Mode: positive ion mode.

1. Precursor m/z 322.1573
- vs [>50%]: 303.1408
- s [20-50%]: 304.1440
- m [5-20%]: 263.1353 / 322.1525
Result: Tentative composition C19H20N3O2+. Retention 1.5 min.

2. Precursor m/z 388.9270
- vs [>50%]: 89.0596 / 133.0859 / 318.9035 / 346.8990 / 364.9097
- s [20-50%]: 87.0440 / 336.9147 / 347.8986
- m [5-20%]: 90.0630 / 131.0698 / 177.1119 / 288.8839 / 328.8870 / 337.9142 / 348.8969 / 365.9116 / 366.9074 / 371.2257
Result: Likely inorganic or metal-containing ion. Estimated probability 0.80. Retention 1.8 min.

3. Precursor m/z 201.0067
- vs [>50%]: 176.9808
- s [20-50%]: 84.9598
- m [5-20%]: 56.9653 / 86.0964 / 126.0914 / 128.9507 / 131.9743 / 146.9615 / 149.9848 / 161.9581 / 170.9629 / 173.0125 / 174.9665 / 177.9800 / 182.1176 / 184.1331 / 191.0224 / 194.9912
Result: Likely inorganic or metal-containing ion. Estimated probability 0.80. Retention 1.8 min.

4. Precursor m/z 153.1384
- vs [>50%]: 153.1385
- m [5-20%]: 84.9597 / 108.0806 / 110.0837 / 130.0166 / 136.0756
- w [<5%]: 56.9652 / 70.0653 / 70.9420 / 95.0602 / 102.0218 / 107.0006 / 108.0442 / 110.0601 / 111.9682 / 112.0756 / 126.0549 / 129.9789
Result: Tentative composition C9H17N2+. Retention 1.9 min.

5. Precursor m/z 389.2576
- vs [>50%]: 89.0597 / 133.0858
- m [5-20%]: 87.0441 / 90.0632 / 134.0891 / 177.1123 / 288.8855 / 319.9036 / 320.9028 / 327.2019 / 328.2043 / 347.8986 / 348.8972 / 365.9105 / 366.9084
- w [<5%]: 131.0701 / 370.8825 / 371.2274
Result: Small ions: 89.0597 C4H9O2+, 87.0441 C4H7O2+. Possible markers: 89.0597 (polyethylene glycol unit). No confident formula. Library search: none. Retention 1.9 min.

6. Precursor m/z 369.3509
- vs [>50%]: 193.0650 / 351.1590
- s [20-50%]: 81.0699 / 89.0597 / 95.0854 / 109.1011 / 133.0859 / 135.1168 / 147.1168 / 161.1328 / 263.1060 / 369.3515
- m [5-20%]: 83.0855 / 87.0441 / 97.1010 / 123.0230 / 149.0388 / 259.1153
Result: Tentative composition C27H45+. Retention 2.0 min.

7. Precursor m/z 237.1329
- vs [>50%]: 103.0388 [C4H7O3+] / 131.0701 [C6H11O3+]
- s [20-50%]: 213.9224
- m [5-20%]: 55.9348 / 87.0440 [C4H7O2+] / 89.0596 [C4H9O2+] / 163.0964 [C7H15O4+ (C3H6O2 lost)] / 183.9120 / 195.1488 / 201.9224 / 209.1647
- w [<5%]: 59.0495 [C3H7O+] / 103.0751 / 169.9326 / 203.9380 / 231.9330
Result: [M+H]+ of C10H20O6, probably ethyl 2-[2-[2-(2-hydroxyethoxy)ethoxy]ethoxy]acetate, CCOC(=O)COCCOCCOCCO. Likely class: Carboxylic acids and derivatives. Estimated probability 0.74. Retention 2.2 min.
Chance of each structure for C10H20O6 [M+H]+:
  0.74 ethyl 2-[2-[2-(2-hydroxyethoxy)ethoxy]ethoxy]acetate, CCOC(=O)COCCOCCOCCO
  0.26 not listed

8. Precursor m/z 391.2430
- vs [>50%]: 153.1021 [C8H13N2O+]
- s [20-50%]: 149.0233 [C8H5O3+]
- m [5-20%]: 71.0857 [C5H11+] / 391.2441 [precursor]
- w [<5%]: 57.0703 / 125.1074 / 154.1059 / 323.0543
Result: Tentative composition C18H35N2O7+. This scan alone may not settle the call. Estimated probability 0.67. Retention 2.2 min.

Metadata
Source: Homo sapiens
Instrument: Q Exactive
Study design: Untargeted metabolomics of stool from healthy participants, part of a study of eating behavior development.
This injection: material: stool; clinical group: healthy; extract: ethanol-water (9:1); method: C18 RP-UHPLC, Q Exactive, positive mode
Dataset: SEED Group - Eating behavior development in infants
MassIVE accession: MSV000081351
